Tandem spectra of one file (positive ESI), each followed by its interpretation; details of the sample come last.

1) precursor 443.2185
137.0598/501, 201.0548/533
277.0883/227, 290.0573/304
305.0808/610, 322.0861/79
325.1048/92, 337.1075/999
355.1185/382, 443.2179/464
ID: Ion formula probably C24H31N2O6+. Observed at 1.5 min.

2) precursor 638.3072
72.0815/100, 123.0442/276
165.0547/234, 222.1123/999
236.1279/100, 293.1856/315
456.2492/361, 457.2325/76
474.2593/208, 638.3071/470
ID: Tentatively O=C(CCc1ccc(O)c(O)c1)NCCCCN(CCCNC(=O)CCc1ccc(O)c(O)c1)C(=O)CCc1ccc(O)c(O)c1 (C34H43N3O9, [M+H]+). Class: Phenols. Observed at 1.7 min.
Ranked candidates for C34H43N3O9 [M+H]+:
0.56 O=C(CCc1ccc(O)c(O)c1)NCCCCN(CCCNC(=O)CCc1ccc(O)c(O)c1)C(=O)CCc1ccc(O)c(O)c1
0.03 O=C(CCc1ccc(O)c(O)c1)NCCCNCCCCN(C(=O)CCc1ccc(O)c(O)c1)C(=O)CCc1ccc(O)c(O)c1 (in silico)
0.41 something else
Peaks:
72.0815 C4H10N+
123.0442 C7H7O2+
165.0547 C9H9O3+
222.1123 C12H16NO3+
236.1279 C13H18NO3+
293.1856 C16H25N2O3+
456.2492 C25H34N3O5+ (C9H10O4 lost)
457.2325 C25H33N2O6+ (C9H11NO3 lost)
474.2593 C25H36N3O6+ (C9H8O3 lost)
638.3071 C34H44N3O9+ precursor

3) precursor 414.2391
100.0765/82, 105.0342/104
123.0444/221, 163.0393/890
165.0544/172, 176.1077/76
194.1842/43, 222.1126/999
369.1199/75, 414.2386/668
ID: C23H32N3O4+; most likely C23H31N3O4 as [M+H]+. No structure assigned. Class: Benzene and substituted derivatives. Observed at 1.3 min.
Ranked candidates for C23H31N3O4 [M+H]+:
0.20 O=C(CCc1ccc(O)c(O)c1)NCCCNCCCCNC(=O)c1ccccc1 (in silico)
0.80 something else
Peaks:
100.0765 C5H10NO+
105.0342 C7H5O+
123.0444 C7H7O2+
163.0393 C9H7O3+
165.0544 C9H9O3+
176.1077 C11H14NO+
222.1126 C12H16NO3+ (C11H16N2O lost)
414.2386 C23H32N3O4+ precursor

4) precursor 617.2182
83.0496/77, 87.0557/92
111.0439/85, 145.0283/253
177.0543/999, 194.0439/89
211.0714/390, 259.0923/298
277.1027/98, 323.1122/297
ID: C26H37N2O15+; most likely C26H36N2O15 as [M+H]+. No structure assigned. Observed at 1.2 min.
Peaks:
83.0496 C5H7O+
87.0557 C3H7N2O+
111.0439 C6H7O2+
145.0283 C9H5O2+
177.0543 C10H9O3+
194.0439 C9H8NO4+
211.0714 C9H11N2O4+
259.0923 C10H15N2O6+
323.1122 C16H19O7+

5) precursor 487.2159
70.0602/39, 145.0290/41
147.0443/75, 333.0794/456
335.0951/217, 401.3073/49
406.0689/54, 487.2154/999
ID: Tentatively C=CC(C)(CCC=C(C)CO)OC1OC(COC2OCC(O)C(O)C2O)C(O)C(O)C1O or a related isomer (C21H36O11, [M+Na]+). Class: Fatty Acyls. Observed at 1.3 min.
Ranked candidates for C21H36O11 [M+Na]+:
0.17 C=CC(C)(CCC=C(C)CO)OC1OC(COC2OCC(O)C(O)C2O)C(O)C(O)C1O
0.83 something else
Peaks:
145.0290 C9H5O2+
147.0443 C9H7O2+
333.0794 C11H18NaO10+ (C10H18O lost)
335.0951 C11H20NaO10+ (C10H16O lost)
487.2154 C21H36NaO11+ precursor

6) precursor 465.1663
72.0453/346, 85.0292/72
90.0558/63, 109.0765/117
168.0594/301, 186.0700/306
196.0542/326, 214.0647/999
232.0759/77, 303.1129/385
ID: Precursor loses C6H10O5 to 303.1129. Small ions: 109.0765 C6H9N2+, 90.0558 C3H8NO2+, 85.0292 C4H5O2+, 72.0453 C3H6NO+. Formula: undetermined. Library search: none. Observed at 1.4 min.

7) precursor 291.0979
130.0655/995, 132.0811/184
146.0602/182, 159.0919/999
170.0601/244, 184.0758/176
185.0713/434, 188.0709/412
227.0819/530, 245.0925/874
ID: Tentatively Malonyltryptophan, O=C(O)CC(=O)NC(Cc1c[nH]c2ccccc12)C(=O)O (C14H14N2O5, [M+H]+). Class: Carboxylic acids and derivatives. Observed at 1.5 min.
Ranked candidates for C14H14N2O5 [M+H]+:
0.68 Malonyltryptophan, O=C(O)CC(=O)NC(Cc1c[nH]c2ccccc12)C(=O)O
0.32 something else
Peaks:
130.0655 C9H8N+ (C5H7NO5 lost)
132.0811 C9H10N+ (C5H5NO5 lost)
146.0602 C9H8NO+ (C5H7NO4 lost)
159.0919 C10H11N2+ (C4H4O5 lost)
170.0601 C11H8NO+ (C3H7NO4 lost)
184.0758 C12H10NO+ (C2H5NO4 lost)
185.0713 C11H9N2O+ (C3H6O4 lost)
188.0709 C11H10NO2+ (C3H5NO3 lost)
227.0819 C13H11N2O2+ (CH2O2 + H2O lost)
245.0925 C13H13N2O3+ (CH2O2 lost)

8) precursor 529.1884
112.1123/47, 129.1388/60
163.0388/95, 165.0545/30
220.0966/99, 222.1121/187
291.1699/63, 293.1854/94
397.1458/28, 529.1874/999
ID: Composition C22H34NaO13+; not identified further. This ion alone may not settle the call. Observed at 1.1 min.

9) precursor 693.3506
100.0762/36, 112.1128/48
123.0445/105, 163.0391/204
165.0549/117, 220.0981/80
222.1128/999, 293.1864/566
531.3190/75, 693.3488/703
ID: [M+H]+ of C37H48N4O9, probably O=C(C=Cc1ccc(O)c(O)c1)NCCCN(CCCCNCCCNC(=O)CCc1ccc(O)c(O)c1)C(=O)CCc1ccc(O)c(O)c1. Class: Phenols. Observed at 1.4 min.
Ranked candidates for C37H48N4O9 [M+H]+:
0.76 O=C(C=Cc1ccc(O)c(O)c1)NCCCN(CCCCNCCCNC(=O)CCc1ccc(O)c(O)c1)C(=O)CCc1ccc(O)c(O)c1
0.24 something else
Peaks:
112.1128 C7H14N+
123.0445 C7H7O2+ (piece *Cc1ccc(O)c(O)c1)
163.0391 C9H7O3+ caffeoyl acylium
165.0549 C9H9O3+
220.0981 C12H14NO3+
222.1128 C12H16NO3+
293.1864 C16H25N2O3+ (piece *CCCCNCCCNC(=O)CCc1ccc(O)c(O)c1)
531.3190 C28H43N4O6+ (C9H6O3 lost)
693.3488 C37H49N4O9+ precursor

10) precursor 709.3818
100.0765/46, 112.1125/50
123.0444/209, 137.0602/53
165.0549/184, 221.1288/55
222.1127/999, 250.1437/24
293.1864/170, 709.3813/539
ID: Ion formula probably C38H53N4O9+. Observed at 1.5 min.
Peaks:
100.0765 C5H10NO+
112.1125 C7H14N+
123.0444 C7H7O2+
137.0602 C8H9O2+
165.0549 C9H9O3+
221.1288 C12H17N2O2+
222.1127 C12H16NO3+
293.1864 C16H25N2O3+
709.3813 C38H53N4O9+ precursor

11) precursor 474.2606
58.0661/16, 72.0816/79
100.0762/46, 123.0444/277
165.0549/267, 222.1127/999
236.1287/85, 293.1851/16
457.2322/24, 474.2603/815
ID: [M+H]+ of C25H35N3O6, probably Di-dihydrocaffeoyl spermidine, O=C(CCc1ccc(O)c(O)c1)NCCCCNCCCNC(=O)CCc1ccc(O)c(O)c1. Class: Phenols. Observed at 1.1 min.
Ranked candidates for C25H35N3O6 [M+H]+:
0.82 Di-dihydrocaffeoyl spermidine, O=C(CCc1ccc(O)c(O)c1)NCCCCNCCCNC(=O)CCc1ccc(O)c(O)c1
0.06 NCCCCN(CCCNC(=O)CCc1ccc(O)c(O)c1)C(=O)CCc1ccc(O)c(O)c1
0.03 NCCCNCCCCN(C(=O)CCc1ccc(O)c(O)c1)C(=O)CCc1ccc(O)c(O)c1
0.03 NCCCN(CCCCNC(=O)CCc1ccc(O)c(O)c1)C(=O)CCc1ccc(O)c(O)c1
0.06 something else
Peaks:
72.0816 C4H10N+
100.0762 C5H10NO+
123.0444 C7H7O2+ (piece *Cc1ccc(O)c(O)c1)
165.0549 C9H9O3+ (piece *C(=O)CCc1ccc(O)c(O)c1)
222.1127 C12H16NO3+ (piece *CCCNC(=O)CCc1ccc(O)c(O)c1)
236.1287 C13H18NO3+ (piece *CCCCNC(=O)CCc1ccc(O)c(O)c1)
474.2603 C25H36N3O6+ precursor

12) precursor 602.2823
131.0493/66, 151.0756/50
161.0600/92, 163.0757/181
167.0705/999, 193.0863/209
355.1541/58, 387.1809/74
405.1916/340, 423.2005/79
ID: Tentatively COc1cc(CC(CO)C(COC2OC(CO)C(O)C(O)C2O)Cc2cc(OC)c(O)c(OC)c2)cc(OC)c1O or a related isomer (C28H40O13, [M+NH4]+). Class: Lignan glycosides. Observed at 1.4 min.
Ranked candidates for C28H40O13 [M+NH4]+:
0.23 COc1cc(CC(CO)C(COC2OC(CO)C(O)C(O)C2O)Cc2cc(OC)c(O)c(OC)c2)cc(OC)c1O
0.04 COCC(Cc1cc(OC)c(O)c(OC)c1)C(COC1OC(CO)C(O)C(O)C1O)Cc1cc(O)c(O)c(OC)c1
0.03 COc1cc(CC(CO)C(CO)Cc2cc(OC)c(OC3OC(CO)C(O)C(O)C3O)c(OC)c2)cc(OC)c1O
0.70 something else
Peaks:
131.0493 C9H7O+
151.0756 C9H11O2+
161.0600 C10H9O2+
163.0757 C10H11O2+
167.0705 C9H11O3+
193.0863 C11H13O3+
405.1916 C22H29O7+ (C6H15NO6 lost)
423.2005 C22H31O8+ (C6H13NO5 lost)

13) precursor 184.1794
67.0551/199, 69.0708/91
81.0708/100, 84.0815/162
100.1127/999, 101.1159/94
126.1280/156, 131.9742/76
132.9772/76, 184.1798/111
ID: Small ions: 126.1280 C8H16N+, 100.1127 C6H14N+. Formula: undetermined. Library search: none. Observed at 1.7 min.

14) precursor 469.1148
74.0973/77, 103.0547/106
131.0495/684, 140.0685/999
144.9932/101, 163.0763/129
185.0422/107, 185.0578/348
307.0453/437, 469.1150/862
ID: Small ions: 103.0547 C8H7+, 74.0973 C4H12N+. Formula: undetermined. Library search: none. Observed at 1.5 min.

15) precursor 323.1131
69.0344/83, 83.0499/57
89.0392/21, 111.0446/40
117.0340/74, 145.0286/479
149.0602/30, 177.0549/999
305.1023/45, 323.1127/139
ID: Tentatively COc1cc(C=CC(=O)OC2C(C)OC(O)C(O)C2O)ccc1O or a related isomer (C16H20O8, [M+H-H2O]+). Class: Cinnamic acids and derivatives. Observed at 1.5 min.
Ranked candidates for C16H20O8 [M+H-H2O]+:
0.23 COc1cc(C=CC(=O)OC2C(C)OC(O)C(O)C2O)ccc1O
0.06 COc1cc(C=CC(=O)OC2C(O)C(C)OC(O)C2O)ccc1O
0.06 COc1cc(C=CC(=O)OC2C(O)OC(C)C(O)C2O)ccc1O
0.65 something else
Peaks:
69.0344 C4H5O+
83.0499 C5H7O+
111.0446 C6H7O2+
117.0340 C8H5O+
145.0286 C9H5O2+ (C7H14O5 lost)
177.0549 C10H9O3+ (C6H10O4 lost)
305.1023 C16H17O6+ (H2O lost)
323.1127 C16H19O7+ precursor

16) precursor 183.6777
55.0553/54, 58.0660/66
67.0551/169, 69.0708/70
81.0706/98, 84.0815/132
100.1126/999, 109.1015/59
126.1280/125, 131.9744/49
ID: Formula: undetermined. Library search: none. Observed at 1.6 min.

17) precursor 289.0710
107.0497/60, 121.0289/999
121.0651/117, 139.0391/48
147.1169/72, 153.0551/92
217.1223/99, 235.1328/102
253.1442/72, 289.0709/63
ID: C15H13O6+; most likely C15H12O6 as [M+H]+. No structure assigned. Observed at 1.5 min.
Peaks:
107.0497 C7H7O+ (C8H6O5 lost)
121.0289 C7H5O2+ (C8H8O4 lost)
121.0651 C8H9O+ (C7H4O5 lost)
139.0391 C7H7O3+ (C8H6O3 lost)
153.0551 C8H9O3+ (C7H4O3 lost)
289.0709 C15H13O6+ precursor

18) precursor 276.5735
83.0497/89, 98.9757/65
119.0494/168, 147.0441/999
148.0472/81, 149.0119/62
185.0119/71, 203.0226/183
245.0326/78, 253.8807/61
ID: Formula: undetermined. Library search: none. Observed at 1.2 min.

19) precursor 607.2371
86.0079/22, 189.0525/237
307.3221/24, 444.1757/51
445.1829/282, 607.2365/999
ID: Tentatively COc1cc(CC(CO)C(CO)Cc2cc(OC)c(OC3OC(CO)C(O)C(O)C3O)c(OC)c2)cc(OC)c1O or a related isomer (C28H40O13, [M+Na]+). Class: Lignan glycosides. Observed at 1.3 min.
Ranked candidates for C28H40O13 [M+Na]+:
0.41 COc1cc(CC(CO)C(CO)Cc2cc(OC)c(OC3OC(CO)C(O)C(O)C3O)c(OC)c2)cc(OC)c1O
0.18 COc1cc(CC(CO)C(COC2OC(CO)C(O)C(O)C2O)Cc2cc(OC)c(O)c(OC)c2)cc(OC)c1O
0.03 COCC(Cc1cc(OC)c(O)c(OC)c1)C(COC1OC(CO)C(O)C(O)C1O)Cc1cc(O)c(O)c(OC)c1
0.38 something else
Peaks:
189.0525 C9H10NaO3+
444.1757 C22H29NaO8+•
445.1829 C22H30NaO8+ (C6H10O5 lost)
607.2365 C28H40NaO13+ precursor

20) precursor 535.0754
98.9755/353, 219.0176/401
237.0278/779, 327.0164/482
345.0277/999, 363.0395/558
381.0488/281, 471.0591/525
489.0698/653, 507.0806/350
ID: Precursor loses CO to 507.0806, CH2O2 to 489.0698, CH2O2 + H2O to 471.0591. Formula: undetermined. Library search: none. Observed at 1.1 min.

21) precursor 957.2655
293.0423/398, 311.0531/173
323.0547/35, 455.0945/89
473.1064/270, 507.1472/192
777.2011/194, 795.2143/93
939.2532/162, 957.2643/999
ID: Precursor loses H2O to 939.2532, C6H10O5 to 795.2143, C6H12O6 to 777.2011. Formula: undetermined. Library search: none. Observed at 1.4 min.

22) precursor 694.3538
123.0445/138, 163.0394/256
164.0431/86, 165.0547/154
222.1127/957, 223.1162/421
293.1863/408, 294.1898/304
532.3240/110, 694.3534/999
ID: [M+H]+ of C37H48N4O9, probably O=C(C=Cc1ccc(O)c(O)c1)NCCCN(CCCCNCCCNC(=O)CCc1ccc(O)c(O)c1)C(=O)CCc1ccc(O)c(O)c1. Class: Phenols. The selected precursor is its M+1 isotope peak. Observed at 1.4 min.

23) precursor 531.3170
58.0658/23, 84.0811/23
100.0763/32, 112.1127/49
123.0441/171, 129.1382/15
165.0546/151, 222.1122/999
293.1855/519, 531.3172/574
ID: [M+H]+ of C28H42N4O6, probably Kukoamine A, O=C(CCc1ccc(O)c(O)c1)NCCCNCCCCNCCCNC(=O)CCc1ccc(O)c(O)c1. Class: Phenols. Observed at 1.3 min.
Ranked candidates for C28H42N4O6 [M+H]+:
0.82 Kukoamine A, O=C(CCc1ccc(O)c(O)c1)NCCCNCCCCNCCCNC(=O)CCc1ccc(O)c(O)c1
0.14 Kukoamine B, NCCCN(CCCCNCCCNC(=O)CCc1ccc(O)c(O)c1)C(=O)CCc1ccc(O)c(O)c1
0.04 something else
Peaks:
112.1127 C7H14N+
123.0441 C7H7O2+ (piece *Cc1ccc(O)c(O)c1)
165.0546 C9H9O3+ (piece *C(=O)CCc1ccc(O)c(O)c1)
222.1122 C12H16NO3+ (piece *CCCNC(=O)CCc1ccc(O)c(O)c1)
293.1855 C16H25N2O3+ (piece *CCCCNCCCNC(=O)CCc1ccc(O)c(O)c1)
531.3172 C28H43N4O6+ precursor

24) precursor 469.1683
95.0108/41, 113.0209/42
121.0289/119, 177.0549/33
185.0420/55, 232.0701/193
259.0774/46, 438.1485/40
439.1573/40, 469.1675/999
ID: Tentatively COc1cc(C=CCO)cc(OC)c1OC(CO)COC1OC(CO)C(O)C(O)C1O or a related isomer (C20H30O11, [M+Na]+). Class: Organooxygen compounds. Observed at 1.1 min.
Ranked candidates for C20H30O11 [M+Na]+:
0.66 COc1cc(C=CCO)cc(OC)c1OC(CO)COC1OC(CO)C(O)C(O)C1O
0.34 something else
Peaks:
95.0108 C3H4NaO2+
113.0209 C3H6NaO3+
121.0289 C7H5O2+
177.0549 C10H9O3+
185.0420 C6H10NaO5+
232.0701 C11H13NaO4+•
438.1485 C19H27NaO10+•
439.1573 C19H28NaO10+ (CH2O lost)
469.1675 C20H30NaO11+ precursor

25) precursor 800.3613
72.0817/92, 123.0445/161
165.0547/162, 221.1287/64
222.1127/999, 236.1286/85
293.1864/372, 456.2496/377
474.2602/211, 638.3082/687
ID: C40H54N3O14+; most likely C40H53N3O14 as [M+H]+. No structure assigned. Class: Phenols. Observed at 1.5 min.
Peaks:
72.0817 C4H10N+
123.0445 C7H7O2+
165.0547 C9H9O3+
221.1287 C12H17N2O2+
222.1127 C12H16NO3+
236.1286 C13H18NO3+
293.1864 C16H25N2O3+
456.2496 C25H34N3O5+
474.2602 C25H36N3O6+
638.3082 C34H44N3O9+ (C6H10O5 lost)

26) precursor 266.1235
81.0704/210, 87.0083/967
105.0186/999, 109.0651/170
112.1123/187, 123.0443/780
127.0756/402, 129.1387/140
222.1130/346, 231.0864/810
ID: C10H20NO7+; most likely C10H16O7 as [M+NH4]+. No structure assigned. Observed at 1.3 min.
Peaks:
81.0704 C6H9+ (C4H11NO7 lost)
87.0083 C3H3O3+ (C7H17NO4 lost)
105.0186 C3H5O4+ (C7H15NO3 lost)
109.0651 C7H9O+ (C3H11NO6 lost)
123.0443 C7H7O2+ (C3H13NO5 lost)
127.0756 C7H11O2+ (C3H9NO5 lost)
231.0864 C10H15O6+ (H2O + NH3 lost)

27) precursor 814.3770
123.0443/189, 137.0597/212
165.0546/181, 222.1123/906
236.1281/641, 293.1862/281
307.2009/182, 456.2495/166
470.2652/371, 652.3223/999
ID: C41H56N3O14+; most likely C41H55N3O14 as [M+H]+. No structure assigned. Class: Phenols. Observed at 1.7 min.
Peaks:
123.0443 C7H7O2+
137.0597 C8H9O2+
165.0546 C9H9O3+
222.1123 C12H16NO3+
236.1281 C13H18NO3+
293.1862 C16H25N2O3+
307.2009 C17H27N2O3+
456.2495 C25H34N3O5+
470.2652 C26H36N3O5+
652.3223 C35H46N3O9+ (C6H10O5 lost)

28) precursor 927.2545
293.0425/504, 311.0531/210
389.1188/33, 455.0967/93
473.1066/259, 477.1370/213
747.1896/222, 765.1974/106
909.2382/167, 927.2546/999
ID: C42H48NaO22+; most likely C42H48O22 as [M+Na]+. No structure assigned. Observed at 1.4 min.
Peaks:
293.0425 C15H10NaO5+
311.0531 C15H12NaO6+
747.1896 C36H36NaO16+ (C6H12O6 lost)
765.1974 C36H38NaO17+ (C6H10O5 lost)
909.2382 C42H46NaO21+ (H2O lost)
927.2546 C42H48NaO22+ precursor

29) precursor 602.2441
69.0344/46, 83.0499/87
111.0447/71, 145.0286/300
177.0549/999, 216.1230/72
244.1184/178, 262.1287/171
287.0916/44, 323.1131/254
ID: C27H40NO14+; most likely C27H39NO14 as [M+H]+. No structure assigned. Observed at 1.4 min.
Peaks:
69.0344 C4H5O+
83.0499 C5H7O+
111.0447 C6H7O2+
145.0286 C9H5O2+
177.0549 C10H9O3+
216.1230 C10H18NO4+
244.1184 C11H18NO5+
262.1287 C11H20NO6+
287.0916 C16H15O5+
323.1131 C16H19O7+

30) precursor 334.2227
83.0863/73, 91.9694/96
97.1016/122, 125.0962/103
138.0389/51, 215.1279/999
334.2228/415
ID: Formula candidates: C16H32NO6+ 0.68. If C16H32NO6+: fragment formulas: 215.1279 C11H19O4+, 125.0962 C8H13O+, 97.1016 C7H13+, 83.0863 C6H11+. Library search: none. Observed at 1.3 min.

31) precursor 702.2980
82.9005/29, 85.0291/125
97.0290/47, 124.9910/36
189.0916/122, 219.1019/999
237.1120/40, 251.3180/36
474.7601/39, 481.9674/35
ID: Tentatively COc1cc(C2c3cc(O)c(OC)cc3CC(CO)C2COC2OC(CO)C(O)C(O)C2OC2OC(CO)C(O)C(O)C2O)ccc1O or a related isomer (C32H44O16, [M+NH4]+). Class: Lignan glycosides. Observed at 1.4 min.
Ranked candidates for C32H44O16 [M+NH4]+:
0.13 COc1cc(C2c3cc(O)c(OC)cc3CC(CO)C2COC2OC(CO)C(O)C(O)C2OC2OC(CO)C(O)C(O)C2O)ccc1O
0.08 Clemastanin B, COc1cc(CC2COC(c3ccc(OC4OC(CO)C(O)C(O)C4O)c(OC)c3)C2CO)ccc1OC1OC(CO)C(O)C(O)C1O
0.79 something else
Peaks:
85.0291 C4H5O2+
97.0290 C5H5O2+
189.0916 C12H13O2+
219.1019 C13H15O3+
237.1120 C13H17O4+

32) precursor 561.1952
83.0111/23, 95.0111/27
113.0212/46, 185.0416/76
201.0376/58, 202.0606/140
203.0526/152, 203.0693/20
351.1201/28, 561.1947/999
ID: Tentatively COc1cc(C(OC2OC(CO)C(O)C(O)C2O)C(CO)Oc2ccc(C=CCO)cc2OC)ccc1O or a related isomer (C26H34O12, [M+Na]+). Class: Organooxygen compounds. Observed at 1.2 min.
Ranked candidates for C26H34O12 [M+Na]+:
0.23 COc1cc(C(OC2OC(CO)C(O)C(O)C2O)C(CO)Oc2ccc(C=CCO)cc2OC)ccc1O
0.10 COc1ccc(C(OC2OC(CO)C(O)C(O)C2O)C(CO)Oc2ccc(C=CCO)cc2OC)cc1O
0.06 Citrusin A, COc1cc(C=CCO)ccc1OC(CO)C(O)c1ccc(OC2OC(CO)C(O)C(O)C2O)c(OC)c1
0.05 COc1cc(C(O)C(COC2OC(CO)C(O)C(O)C2O)Oc2ccc(C=CCO)cc2OC)ccc1O
0.56 something else
Peaks:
83.0111 C2H4NaO2+
95.0111 C3H4NaO2+
113.0212 C3H6NaO3+
185.0416 C6H10NaO5+
201.0376 C6H10NaO6+
202.0606 C10H11NaO3+•
203.0526 C6H12NaO6+
351.1201 C19H20NaO5+
561.1947 C26H34NaO12+ precursor

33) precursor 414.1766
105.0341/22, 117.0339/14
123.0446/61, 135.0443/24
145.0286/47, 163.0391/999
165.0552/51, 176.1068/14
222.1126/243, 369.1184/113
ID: Precursor loses C2H7N to 369.1184. Formula candidates: C19H28NO9+ 0.62; C20H32NO4S2+ 0.20. If C19H28NO9+: peaks explained: 369.1184 C17H21O9+, 222.1126 C12H16NO3+, 165.0552 C9H9O3+, 163.0391 C9H7O3+, 145.0286 C9H5O2+, 123.0446 C7H7O2+. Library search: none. Observed at 1.3 min.

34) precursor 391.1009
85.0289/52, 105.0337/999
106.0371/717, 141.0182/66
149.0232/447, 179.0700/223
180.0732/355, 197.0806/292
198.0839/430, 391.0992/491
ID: Tentatively 3-O-Feruloylquinic acid, COc1cc(C=CC(=O)OC2CC(O)(C(=O)O)CC(O)C2O)ccc1O (C17H20O9, [M+Na]+). A better scan would help confirm this. Observed at 1.2 min.
Ranked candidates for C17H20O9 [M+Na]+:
0.64 3-O-Feruloylquinic acid, COc1cc(C=CC(=O)OC2CC(O)(C(=O)O)CC(O)C2O)ccc1O
0.10 4-Feruloylquinic acid, COc1cc(C=CC(=O)OC2C(O)CC(O)(C(=O)O)CC2O)ccc1O
0.03 COc1ccc(C=CC(=O)OC2C(O)CC(O)(C(=O)O)CC2O)cc1O
0.23 something else
Peaks:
85.0289 C4H5O2+
105.0337 C7H5O+
141.0182 C6H5O4+
149.0232 C8H5O3+
179.0700 C10H11O3+
197.0806 C10H13O4+ (C7H7NaO5 lost)
391.0992 C17H20NaO9+ precursor

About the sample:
Sample origin: Solanum tuberosum
MS platform: Orbitrap
Material: tuber skin (periderm)
Extract: methanol with 1% acetic acid
